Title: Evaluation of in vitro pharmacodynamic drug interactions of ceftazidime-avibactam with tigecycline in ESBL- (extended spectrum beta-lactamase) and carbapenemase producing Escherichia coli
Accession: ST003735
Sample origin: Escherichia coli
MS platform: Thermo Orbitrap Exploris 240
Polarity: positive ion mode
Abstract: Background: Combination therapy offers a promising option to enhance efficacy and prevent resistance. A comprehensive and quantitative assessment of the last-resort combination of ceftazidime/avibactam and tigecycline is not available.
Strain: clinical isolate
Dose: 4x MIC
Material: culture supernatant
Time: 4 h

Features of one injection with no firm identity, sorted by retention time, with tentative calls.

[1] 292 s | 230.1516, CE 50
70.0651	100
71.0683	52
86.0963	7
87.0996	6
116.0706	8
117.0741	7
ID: Fragments with one fitting formula: 116.0706 C5H10NO2+, 86.0963 C5H12N+, 70.0651 C4H8N+. Often a marker: 70.0651 (proline immonium); isomers are possible. The spectrum may be mixed.

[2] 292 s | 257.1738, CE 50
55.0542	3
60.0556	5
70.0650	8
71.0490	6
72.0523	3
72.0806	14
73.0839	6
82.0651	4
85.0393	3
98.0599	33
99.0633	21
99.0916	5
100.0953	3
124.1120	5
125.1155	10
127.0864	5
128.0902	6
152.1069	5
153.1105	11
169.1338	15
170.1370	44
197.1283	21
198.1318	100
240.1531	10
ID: Fragments with one fitting formula: 124.1120 C8H14N+, 72.0806 C4H10N+, 71.0490 C4H7O+, 70.0650 C4H8N+. The spectrum may be mixed.

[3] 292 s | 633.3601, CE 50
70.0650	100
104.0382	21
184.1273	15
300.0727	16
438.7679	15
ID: Ion C31H49N6O8+, likely [M+H]+ of C31H48N6O8; structure open. A better scan would help confirm this.
Annotated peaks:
- m/z 300.0727 C13H10N5O4+
- m/z 70.0650 C4H8N+

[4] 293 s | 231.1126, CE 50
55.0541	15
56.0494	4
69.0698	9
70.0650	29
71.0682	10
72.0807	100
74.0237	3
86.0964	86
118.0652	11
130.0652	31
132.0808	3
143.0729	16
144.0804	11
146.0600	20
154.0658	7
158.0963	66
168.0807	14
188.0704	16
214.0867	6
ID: [M+H]+ of C13H14N2O2, probably Tetrahydroharman-3-carboxylic acid, CC1NC(C(=O)O)Cc2c1[nH]c1ccccc21. The spectrum may be mixed.
Possible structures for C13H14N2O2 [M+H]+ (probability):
- Tetrahydroharman-3-carboxylic acid, CC1NC(C(=O)O)Cc2c1[nH]c1ccccc21, p=0.76
- CC1c2c([nH]c3ccccc23)CNC1C(=O)O, p=0.04
- something else, p=0.20
Annotated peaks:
- m/z 214.0867 C13H12NO2+ loss of NH3
- m/z 188.0704 C11H10NO2+ loss of C2H5N
- m/z 168.0807 C12H10N+ loss of CH5NO2
- m/z 158.0963 C11H12N+ loss of C2H3NO2
- m/z 154.0658 C11H8N+ loss of C2H7NO2
- m/z 146.0600 C9H8NO+ loss of C4H7NO
- m/z 144.0804 C10H10N+ loss of C3H5NO2
- m/z 143.0729 C10H9N+•
- m/z 130.0652 C9H8N+ indolylmethyl (quinolinium)
- m/z 118.0652 C8H8N+
- m/z 72.0807 C4H10N+
- m/z 70.0650 C4H8N+
- m/z 69.0698 C5H9+
- m/z 55.0541 C4H7+

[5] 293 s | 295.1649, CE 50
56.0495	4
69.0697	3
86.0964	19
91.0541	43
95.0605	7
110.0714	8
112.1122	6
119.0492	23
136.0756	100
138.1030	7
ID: Tentatively H-Tyr-Ile-OH, CCC(C)C(NC(=O)C(N)Cc1ccc(O)cc1)C(=O)O or a related isomer (C15H22N2O4, [M+H]+). Class: Carboxylic acids and derivatives.
Possible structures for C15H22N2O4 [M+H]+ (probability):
- H-Tyr-Ile-OH, CCC(C)C(NC(=O)C(N)Cc1ccc(O)cc1)C(=O)O, p=0.26
- H-Tyr-Leu-OH, CC(C)CC(NC(=O)C(N)Cc1ccc(O)cc1)C(=O)O, p=0.07
- something else, p=0.67
Annotated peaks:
- m/z 136.0756 C8H10NO+
- m/z 119.0492 C8H7O+
- m/z 112.1122 C7H14N+
- m/z 95.0605 C5H7N2+
- m/z 91.0541 C7H7+
- m/z 86.0964 C5H12N+
- m/z 56.0495 C3H6N+

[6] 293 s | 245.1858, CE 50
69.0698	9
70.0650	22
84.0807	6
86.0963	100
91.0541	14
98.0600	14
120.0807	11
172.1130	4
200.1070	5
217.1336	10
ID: Tentatively H-Leu-Ile-OH, CCC(C)C(NC(=O)C(N)CC(C)C)C(=O)O or a related isomer (C12H24N2O3, [M+H]+). Class: Carboxylic acids and derivatives.
Annotated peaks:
- m/z 120.0807 C8H10N+
- m/z 98.0600 C5H8NO+
- m/z 91.0541 C7H7+
- m/z 86.0963 C5H12N+
- m/z 84.0807 C5H10N+
- m/z 70.0650 C4H8N+
- m/z 69.0698 C5H9+

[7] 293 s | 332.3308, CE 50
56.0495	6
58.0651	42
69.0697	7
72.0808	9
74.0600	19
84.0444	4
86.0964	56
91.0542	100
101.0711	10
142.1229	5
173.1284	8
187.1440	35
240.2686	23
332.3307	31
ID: Likely Benzyl-dimethyl-tetradecylammonium, CCCCCCCCCCCCCC[N+](C)(C)Cc1ccccc1 or a close isomer (C23H42N, [M]+). Class: Benzene and substituted derivatives. The spectrum may be mixed.
Possible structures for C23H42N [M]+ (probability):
- Benzyl-dimethyl-tetradecylammonium, CCCCCCCCCCCCCC[N+](C)(C)Cc1ccccc1, p=0.74
- something else, p=0.26
Annotated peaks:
- m/z 332.3307 C23H42N+ precursor
- m/z 240.2686 C16H34N+ loss of C7H8
- m/z 91.0542 C7H7+
- m/z 86.0964 C5H12N+
- m/z 72.0808 C4H10N+
- m/z 69.0697 C5H9+
- m/z 58.0651 C3H8N+
- m/z 56.0495 C3H6N+

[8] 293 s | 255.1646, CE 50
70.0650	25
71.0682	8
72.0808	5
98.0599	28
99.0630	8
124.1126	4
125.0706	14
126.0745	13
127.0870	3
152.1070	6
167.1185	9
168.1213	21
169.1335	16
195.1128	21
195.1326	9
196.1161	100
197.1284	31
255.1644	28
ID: The ion is C11H20N5O2+. Class: Carboxylic acids and derivatives. What was isolated is the M+1 isotope of that ion.

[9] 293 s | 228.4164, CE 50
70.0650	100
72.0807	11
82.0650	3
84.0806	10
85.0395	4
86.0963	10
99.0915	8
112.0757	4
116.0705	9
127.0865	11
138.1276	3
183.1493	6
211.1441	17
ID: No annotation. The spectrum may be mixed.

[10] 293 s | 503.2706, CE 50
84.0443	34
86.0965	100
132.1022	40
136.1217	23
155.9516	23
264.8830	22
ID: Best ion formula, uncertain: C22H39N4O9+.
Annotated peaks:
- m/z 132.1022 C6H14NO2+
- m/z 86.0965 C5H12N+
- m/z 84.0443 C4H6NO+

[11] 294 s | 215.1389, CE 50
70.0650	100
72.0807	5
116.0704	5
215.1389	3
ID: Likely H-Pro-Val-OH, CC(C)C(NC(=O)C1CCCN1)C(=O)O or a close isomer (C10H18N2O3, [M+H]+). Class: Carboxylic acids and derivatives.
Possible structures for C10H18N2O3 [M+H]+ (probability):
- H-Pro-Val-OH, CC(C)C(NC(=O)C1CCCN1)C(=O)O, p=0.78
- something else, p=0.22
Annotated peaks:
- m/z 215.1389 C10H19N2O3+ precursor
- m/z 116.0704 C5H10NO2+ loss of C5H9NO
- m/z 72.0807 C4H10N+
- m/z 70.0650 C4H8N+

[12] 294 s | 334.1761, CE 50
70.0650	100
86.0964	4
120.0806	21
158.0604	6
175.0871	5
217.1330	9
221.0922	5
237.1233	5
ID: Tentatively Pro-Phe-Ala, CC(NC(=O)C(Cc1ccccc1)NC(=O)C1CCCN1)C(=O)O or a related isomer (C17H23N3O4, [M+H]+).
Possible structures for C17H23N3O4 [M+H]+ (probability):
- Pro-Phe-Ala, CC(NC(=O)C(Cc1ccccc1)NC(=O)C1CCCN1)C(=O)O, p=0.69
- something else, p=0.31
Annotated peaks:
- m/z 237.1233 C12H17N2O3+ loss of C5H7NO
- m/z 221.0922 C11H13N2O3+
- m/z 217.1330 C13H17N2O+
- m/z 175.0871 C10H11N2O+
- m/z 158.0604 C10H8NO+
- m/z 120.0806 C8H10N+
- m/z 86.0964 C5H12N+
- m/z 70.0650 C4H8N+

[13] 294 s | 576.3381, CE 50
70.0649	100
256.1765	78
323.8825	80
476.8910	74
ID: Ion C29H46N5O7+, likely [M+H]+ of C29H45N5O7; structure open. A better scan would help confirm this.
Annotated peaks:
- m/z 256.1765 C11H22N5O2+
- m/z 70.0649 C4H8N+

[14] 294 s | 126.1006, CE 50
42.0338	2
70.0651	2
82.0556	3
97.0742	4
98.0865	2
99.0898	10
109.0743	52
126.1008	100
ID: Mass differences fit NH3 to 109.0743, HCN to 99.0898.

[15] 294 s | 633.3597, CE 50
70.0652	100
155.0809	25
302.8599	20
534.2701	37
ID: Ion C31H49N6O8+, likely [M+H]+ of C31H48N6O8; structure open. A better scan would help confirm this.
Annotated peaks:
- m/z 534.2701 C29H36N5O5+ loss of C2H13NO3
- m/z 155.0809 C7H11N2O2+
- m/z 70.0652 C4H8N+

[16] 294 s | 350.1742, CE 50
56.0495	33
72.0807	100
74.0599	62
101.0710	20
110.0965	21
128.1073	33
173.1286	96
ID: Tentatively Thr-Val-Met, CSCCC(NC(=O)C(NC(=O)C(N)C(C)O)C(C)C)C(=O)O or a related isomer (C14H27N3O5S, [M+H]+). Class: Carboxylic acids and derivatives.
Possible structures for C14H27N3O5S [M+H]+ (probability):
- Thr-Val-Met, CSCCC(NC(=O)C(NC(=O)C(N)C(C)O)C(C)C)C(=O)O, p=0.67
- Val-Thr-Met, CSCCC(NC(=O)C(NC(=O)C(N)C(C)C)C(C)O)C(=O)O, p=0.05
- something else, p=0.28
Annotated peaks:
- m/z 173.1286 C8H17N2O2+
- m/z 128.1073 C7H14NO+
- m/z 110.0965 C7H12N+
- m/z 101.0710 C4H9N2O+
- m/z 74.0599 C3H8NO+
- m/z 72.0807 C4H10N+
- m/z 56.0495 C3H6N+

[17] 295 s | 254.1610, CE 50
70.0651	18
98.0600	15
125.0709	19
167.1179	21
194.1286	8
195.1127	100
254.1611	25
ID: Tentatively Verpacamide A, NC(N)=NCCCC1NC(=O)C2CCCN2C1=O or a related isomer (C11H19N5O2, [M+H]+). Class: Carboxylic acids and derivatives.
Possible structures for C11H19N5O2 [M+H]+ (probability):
- Verpacamide A, NC(N)=NCCCC1NC(=O)C2CCCN2C1=O, p=0.59
- something else, p=0.41
Annotated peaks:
- m/z 254.1611 C11H20N5O2+ precursor
- m/z 195.1127 C10H15N2O2+ loss of CH5N3
- m/z 194.1286 C10H16N3O+ loss of CH4N2O
- m/z 167.1179 C9H15N2O+ loss of C2H5N3O
- m/z 125.0709 C6H9N2O+
- m/z 98.0600 C5H8NO+
- m/z 70.0651 C4H8N+

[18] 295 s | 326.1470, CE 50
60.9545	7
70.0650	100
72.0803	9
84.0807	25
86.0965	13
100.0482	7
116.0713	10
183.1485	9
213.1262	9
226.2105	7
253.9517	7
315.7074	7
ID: Ion C13H25KN3O4+, likely [M+K]+ of C13H25N3O4; structure open. Another ion of the same compound would help confirm this.
Annotated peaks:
- m/z 183.1485 C10H19N2O+
- m/z 116.0713 C5H10NO2+
- m/z 86.0965 C5H12N+
- m/z 84.0807 C5H10N+
- m/z 72.0803 C4H10N+
- m/z 70.0650 C4H8N+

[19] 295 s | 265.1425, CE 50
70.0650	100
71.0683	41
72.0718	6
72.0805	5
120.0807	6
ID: Fragments with one fitting formula: 120.0807 C8H10N+, 70.0650 C4H8N+. Often a marker: 70.0650 (proline immonium); isomers are possible.
